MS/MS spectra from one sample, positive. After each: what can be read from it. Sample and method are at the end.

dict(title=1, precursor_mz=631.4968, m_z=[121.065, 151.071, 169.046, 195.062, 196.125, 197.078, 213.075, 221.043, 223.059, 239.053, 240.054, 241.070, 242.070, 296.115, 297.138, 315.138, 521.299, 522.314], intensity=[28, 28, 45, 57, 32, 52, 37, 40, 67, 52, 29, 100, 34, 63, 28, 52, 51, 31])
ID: Tentative composition C35H68NO8+. The selected precursor is its M+1 isotope peak. Observed at 10.9 min.

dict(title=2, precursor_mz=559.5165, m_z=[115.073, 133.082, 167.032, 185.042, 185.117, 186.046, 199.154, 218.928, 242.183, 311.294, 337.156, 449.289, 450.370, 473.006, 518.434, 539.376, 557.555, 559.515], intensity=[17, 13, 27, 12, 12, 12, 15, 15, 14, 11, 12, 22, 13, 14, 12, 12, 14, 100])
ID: Tentative composition C34H68N2NaO2+. Another ion of the same compound would help confirm this. Observed at 11.3 min.

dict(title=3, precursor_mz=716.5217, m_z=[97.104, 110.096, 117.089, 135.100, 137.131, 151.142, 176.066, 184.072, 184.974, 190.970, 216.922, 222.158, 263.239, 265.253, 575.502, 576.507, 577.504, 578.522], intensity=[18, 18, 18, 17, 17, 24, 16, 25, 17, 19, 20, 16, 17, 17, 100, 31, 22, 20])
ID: Tentative composition C39H75NO8P+. Observed at 13.1 min.

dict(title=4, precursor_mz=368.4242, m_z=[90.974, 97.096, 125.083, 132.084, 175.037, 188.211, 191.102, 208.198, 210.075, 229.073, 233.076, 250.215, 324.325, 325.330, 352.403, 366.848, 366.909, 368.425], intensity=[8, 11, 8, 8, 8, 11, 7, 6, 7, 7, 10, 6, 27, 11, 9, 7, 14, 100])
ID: Tentative composition C25H54N+. A better scan would help confirm this. Observed at 11.5 min.

dict(title=5, precursor_mz=656.5079, m_z=[68.944, 73.028, 97.102, 151.073, 161.060, 179.069, 180.073, 197.079, 207.064, 225.075, 226.079, 243.087, 264.120, 267.089, 317.207, 375.839, 467.336, 549.338], intensity=[3, 3, 3, 8, 3, 15, 4, 16, 8, 100, 12, 3, 3, 2, 3, 3, 6, 4], label=["", "", "", "", "", "C10H11O3+", "", "C10H13O4+", "C11H11O4+", "C11H13O5+", "", "", "", "", "", "", "C27H47O6+", ""])
ID: C37H70NO8+; most likely C37H66O8 as [M+NH4]+. No structure assigned. Class: Carboxylic acids and derivatives. A better scan would help confirm this. (p = 0.76). Observed at 11.3 min.

dict(title=6, precursor_mz=586.4380, m_z=[175.159, 199.067, 242.939, 248.175, 282.163, 303.155, 357.350, 362.187, 363.186, 418.249, 419.254, 421.230, 474.314, 475.319, 476.315, 530.373, 531.382, 586.433], intensity=[5, 4, 5, 4, 4, 4, 4, 20, 9, 23, 9, 6, 100, 34, 6, 27, 12, 14], label=["", "", "", "C14H22N3O+", "", "", "C26H45+", "C22H24N3O2+", "", "C26H32N3O2+", "", "", "C30H40N3O2+", "", "", "C34H48N3O2+ loss of C4H8", "", "C38H56N3O2+ (precursor)"])
ID: Tentative composition C38H56N3O2+. A better scan would help confirm this. (p = 0.73). Observed at 11.8 min.

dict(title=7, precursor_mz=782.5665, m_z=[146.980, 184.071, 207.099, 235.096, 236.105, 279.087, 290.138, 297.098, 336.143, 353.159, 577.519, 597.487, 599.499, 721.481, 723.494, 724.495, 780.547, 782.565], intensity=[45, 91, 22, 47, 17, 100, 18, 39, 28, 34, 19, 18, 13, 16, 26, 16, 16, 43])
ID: Tentative composition C44H81NO8P+. Observed at 12.3 min.

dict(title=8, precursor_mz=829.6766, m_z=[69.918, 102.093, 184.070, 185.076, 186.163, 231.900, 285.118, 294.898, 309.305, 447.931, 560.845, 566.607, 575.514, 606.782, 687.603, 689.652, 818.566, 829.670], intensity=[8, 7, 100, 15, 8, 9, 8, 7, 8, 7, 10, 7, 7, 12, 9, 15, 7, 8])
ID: Tentative composition C47H94N2O7P+. Observed at 13.4 min.

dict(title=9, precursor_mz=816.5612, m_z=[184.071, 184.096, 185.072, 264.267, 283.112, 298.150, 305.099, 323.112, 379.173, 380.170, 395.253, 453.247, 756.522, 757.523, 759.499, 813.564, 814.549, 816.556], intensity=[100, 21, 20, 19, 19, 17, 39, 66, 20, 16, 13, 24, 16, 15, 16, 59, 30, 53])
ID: Unassigned. Observed at 10.8 min.

dict(title=10, precursor_mz=780.5496, m_z=[99.110, 107.080, 146.980, 184.071, 200.120, 320.149, 575.428, 575.499, 576.505, 577.524, 597.487, 598.482, 599.498, 600.496, 721.477, 722.491, 723.484, 780.552], intensity=[16, 16, 100, 43, 17, 21, 22, 39, 33, 24, 71, 29, 30, 29, 55, 30, 29, 66], label=["", "", "", "", "", "C17H22NO5+", "", "", "", "", "", "", "", "", "C39H71NaO8P+ loss of C3H9N", "", "", "C42H80NNaO8P+ (precursor)"])
ID: The ion is C42H80NNaO8P+. (p = 1.00). Observed at 11.6 min.

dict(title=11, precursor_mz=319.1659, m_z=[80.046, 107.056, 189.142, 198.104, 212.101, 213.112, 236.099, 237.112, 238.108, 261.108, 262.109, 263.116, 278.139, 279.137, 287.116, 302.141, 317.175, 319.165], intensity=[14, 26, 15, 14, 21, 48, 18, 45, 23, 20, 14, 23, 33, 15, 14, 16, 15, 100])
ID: Candidate ion formulas, none certain: C17H23N2O4+ (score 0.66, explains 55%). Under C17H23N2O4+: fragment formulas: 278.139 C15H20NO4+, 238.108 C12H16NO4+, 237.112 C13H17O4+, 213.112 C11H17O4+. Observed at 13.2 min.

dict(title=12, precursor_mz=840.6558, m_z=[101.071, 161.091, 189.092, 233.182, 235.093, 261.074, 279.086, 280.088, 281.094, 292.149, 297.097, 298.100, 336.139, 409.224, 410.225, 521.338, 651.487, 780.538], intensity=[7, 10, 11, 7, 16, 17, 100, 15, 8, 10, 53, 15, 8, 10, 7, 11, 7, 8], label=["", "", "C12H13O2+", "", "", "C14H13O5+", "C14H15O6+", "", "C21H13O+", "", "C14H17O7+", "", "", "", "", "", "", ""])
ID: C48H90NO10+; most likely C48H86O10 as [M+NH4]+. No structure assigned. A better scan would help confirm this. (p = 0.75). Observed at 12.5 min.

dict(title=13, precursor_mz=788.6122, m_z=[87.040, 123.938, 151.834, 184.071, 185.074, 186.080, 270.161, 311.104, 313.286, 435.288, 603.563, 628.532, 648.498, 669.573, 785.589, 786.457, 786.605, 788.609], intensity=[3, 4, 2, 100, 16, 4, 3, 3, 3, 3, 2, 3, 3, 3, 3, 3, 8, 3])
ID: C44H87NO8P+; most likely C44H86NO8P as [M+H]+. No structure assigned. A better scan would help confirm this. (p = 0.88). Observed at 10.7 min.

dict(title=14, precursor_mz=463.3311, m_z=[226.082, 235.086, 237.081, 239.081, 240.084, 251.081, 252.085, 253.087, 306.146, 321.173, 322.164, 333.190, 350.197, 351.206, 352.208, 363.203, 445.325, 463.331], intensity=[5, 4, 2, 22, 4, 100, 16, 3, 2, 2, 4, 3, 18, 36, 6, 3, 3, 16], label=["", "", "", "C14H11N2O2+", "", "C15H11N2O2+", "", "", "", "", "", "", "", "C22H27N2O2+", "", "", "", "C30H43N2O2+ (precursor)"])
ID: Tentatively 1,4-bis(octylamino)anthracene-9,10-dione, CCCCCCCCNc1ccc(NCCCCCCCC)c2c1C(=O)c1ccccc1C2=O or a related isomer (C30H42N2O2, [M+H]+). Class: Anthracenes. (p = 0.52). Observed at 11.3 min.
Chance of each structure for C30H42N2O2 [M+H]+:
  0.26 1,4-bis(octylamino)anthracene-9,10-dione, CCCCCCCCNc1ccc(NCCCCCCCC)c2c1C(=O)c1ccccc1C2=O
  0.26 1,4-bis(2-ethylhexylamino)anthracene-9,10-dione, CCCCC(CC)CNc1ccc(NCC(CC)CCCC)c2c1C(=O)c1ccccc1C2=O
  0.48 none of these

dict(title=15, precursor_mz=698.5564, m_z=[163.074, 181.048, 181.083, 182.052, 191.070, 207.064, 209.079, 210.081, 235.059, 253.070, 254.073, 271.079, 309.132, 310.138, 327.142, 560.502, 561.506, 591.390], intensity=[19, 33, 6, 5, 5, 13, 30, 5, 22, 100, 22, 6, 17, 5, 13, 8, 7, 5], label=["C10H11O2+", "C9H9O4+", "", "", "C11H11O3+", "C11H11O4+", "C11H13O4+", "", "C12H11O5+", "C12H13O6+", "", "C12H15O7+", "C16H21O6+", "", "C16H23O7+", "C36H66NO3+", "C33H69O6+", ""])
ID: Tentative composition C40H76NO8+. (p = 0.69). Observed at 12.8 min.

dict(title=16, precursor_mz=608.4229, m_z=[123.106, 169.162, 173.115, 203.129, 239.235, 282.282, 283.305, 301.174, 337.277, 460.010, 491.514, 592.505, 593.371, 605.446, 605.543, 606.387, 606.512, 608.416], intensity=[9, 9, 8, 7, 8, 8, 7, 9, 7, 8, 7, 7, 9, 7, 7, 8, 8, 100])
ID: Tentative composition C36H60NNaO3P+. Another ion of the same compound would help confirm this. Observed at 11.8 min.

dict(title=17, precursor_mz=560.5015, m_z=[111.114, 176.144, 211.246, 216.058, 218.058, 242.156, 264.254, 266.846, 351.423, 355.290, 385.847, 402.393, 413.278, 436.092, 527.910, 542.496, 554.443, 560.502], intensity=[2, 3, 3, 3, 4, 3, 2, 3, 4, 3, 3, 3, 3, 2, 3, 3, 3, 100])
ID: The ion is C34H67NNaO3+. Another ion of the same compound would help confirm this. Observed at 12.6 min.

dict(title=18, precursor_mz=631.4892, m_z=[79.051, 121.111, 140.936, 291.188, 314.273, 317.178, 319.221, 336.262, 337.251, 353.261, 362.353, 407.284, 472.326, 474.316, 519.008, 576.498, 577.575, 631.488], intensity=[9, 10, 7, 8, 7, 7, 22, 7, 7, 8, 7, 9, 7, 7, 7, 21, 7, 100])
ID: Tentative composition C37H68NaO6+. Another ion of the same compound would help confirm this. Observed at 11.9 min.

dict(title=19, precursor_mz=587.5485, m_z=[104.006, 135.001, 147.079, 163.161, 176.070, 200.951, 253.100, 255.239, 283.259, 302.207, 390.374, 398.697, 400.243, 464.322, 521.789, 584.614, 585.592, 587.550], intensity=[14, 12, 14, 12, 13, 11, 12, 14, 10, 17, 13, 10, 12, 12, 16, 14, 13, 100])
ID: Tentative composition C36H72N2NaO2+. Another ion of the same compound would help confirm this. Observed at 11.3 min.

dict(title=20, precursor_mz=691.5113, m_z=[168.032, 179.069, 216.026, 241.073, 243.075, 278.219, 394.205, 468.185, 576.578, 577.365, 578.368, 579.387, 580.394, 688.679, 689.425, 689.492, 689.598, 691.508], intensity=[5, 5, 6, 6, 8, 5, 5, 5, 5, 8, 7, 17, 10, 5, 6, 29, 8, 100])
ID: Tentative composition C39H72NaO8+. Another ion of the same compound would help confirm this. Observed at 12.3 min.

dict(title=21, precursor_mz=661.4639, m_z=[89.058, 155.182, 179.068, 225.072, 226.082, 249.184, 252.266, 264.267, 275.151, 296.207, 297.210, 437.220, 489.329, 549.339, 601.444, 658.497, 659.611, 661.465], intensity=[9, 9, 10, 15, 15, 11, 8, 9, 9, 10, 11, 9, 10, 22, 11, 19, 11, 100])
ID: Tentative composition C37H66NaO8+. Another ion of the same compound would help confirm this. Observed at 11.3 min.

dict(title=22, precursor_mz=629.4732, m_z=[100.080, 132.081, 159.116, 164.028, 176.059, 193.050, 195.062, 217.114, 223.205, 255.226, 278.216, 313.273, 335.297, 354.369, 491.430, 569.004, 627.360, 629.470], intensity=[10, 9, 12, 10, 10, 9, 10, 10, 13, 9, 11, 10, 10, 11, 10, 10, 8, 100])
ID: Tentative composition C37H66NaO6+. Another ion of the same compound would help confirm this. Observed at 11.2 min.

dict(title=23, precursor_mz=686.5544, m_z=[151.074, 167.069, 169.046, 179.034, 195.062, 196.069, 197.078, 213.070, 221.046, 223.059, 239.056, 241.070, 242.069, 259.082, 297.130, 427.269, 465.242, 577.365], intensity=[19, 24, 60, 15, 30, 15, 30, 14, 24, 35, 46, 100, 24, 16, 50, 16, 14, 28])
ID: Tentative composition C39H76NO8+. Observed at 12.4 min.

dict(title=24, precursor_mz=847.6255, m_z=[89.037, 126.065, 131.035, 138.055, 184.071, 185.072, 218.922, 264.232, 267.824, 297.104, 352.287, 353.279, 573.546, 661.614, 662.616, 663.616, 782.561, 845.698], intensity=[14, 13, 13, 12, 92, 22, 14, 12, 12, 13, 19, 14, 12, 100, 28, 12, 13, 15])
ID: A weak lead: PS 40:1, C46H88NO10P, [M+H]+. The selected precursor is its M+1 isotope peak. (p = 0.66). Observed at 13.3 min.

dict(title=25, precursor_mz=639.4827, m_z=[79.055, 101.091, 112.118, 151.074, 163.108, 179.069, 197.084, 207.063, 208.066, 209.070, 211.060, 225.074, 226.079, 227.238, 264.120, 264.268, 282.277, 475.292], intensity=[15, 11, 11, 14, 11, 31, 11, 37, 14, 11, 18, 100, 11, 11, 16, 17, 22, 12], label=["C6H7+", "", "", "C9H11O2+", "", "C10H11O3+", "", "C11H11O4+", "", "", "C10H11O5+", "C11H13O5+", "", "C15H31O+", "", "", "", ""])
ID: Tentative composition C37H67O8+. Another ion of the same compound would help confirm this. (p = 0.74). Observed at 11.4 min.

dict(title=26, precursor_mz=680.4772, m_z=[207.060, 383.141, 439.201, 439.269, 440.205, 495.264, 496.267, 496.321, 497.264, 551.326, 552.330, 553.332, 607.388, 608.392, 609.394, 663.450, 664.455, 665.459], intensity=[2, 2, 14, 3, 7, 76, 26, 3, 5, 100, 42, 7, 97, 43, 10, 57, 25, 11], label=["", "", "C26H32O4P+", "", "", "C30H40O4P+", "", "", "", "C34H48O4P+", "", "", "C38H56O4P+ loss of C4H11N", "", "", "C42H64O4P+ loss of NH3", "", ""])
ID: [M+NH4]+ of C42H63O4P, probably Tris(2,4-di-tert-butylphenyl)phosphate, CC(C)(C)c1ccc(OP(=O)(Oc2ccc(C(C)(C)C)cc2C(C)(C)C)Oc2ccc(C(C)(C)C)cc2C(C)(C)C)c(C(C)(C)C)c1. Class: Organic phosphoric acids and derivatives. (p = 0.74). Observed at 13.0 min.
Chance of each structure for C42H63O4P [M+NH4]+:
  0.74 Tris(2,4-di-tert-butylphenyl)phosphate, CC(C)(C)c1ccc(OP(=O)(Oc2ccc(C(C)(C)C)cc2C(C)(C)C)Oc2ccc(C(C)(C)C)cc2C(C)(C)C)c(C(C)(C)C)c1
  0.26 none of these

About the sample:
Organism listed for the study: Homo sapiens
MS platform: maXis
Preparation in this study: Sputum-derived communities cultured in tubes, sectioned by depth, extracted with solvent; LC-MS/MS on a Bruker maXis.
Treatment: tobramycin
Material: sputum culture section
Study: 3D WinCF Tubes
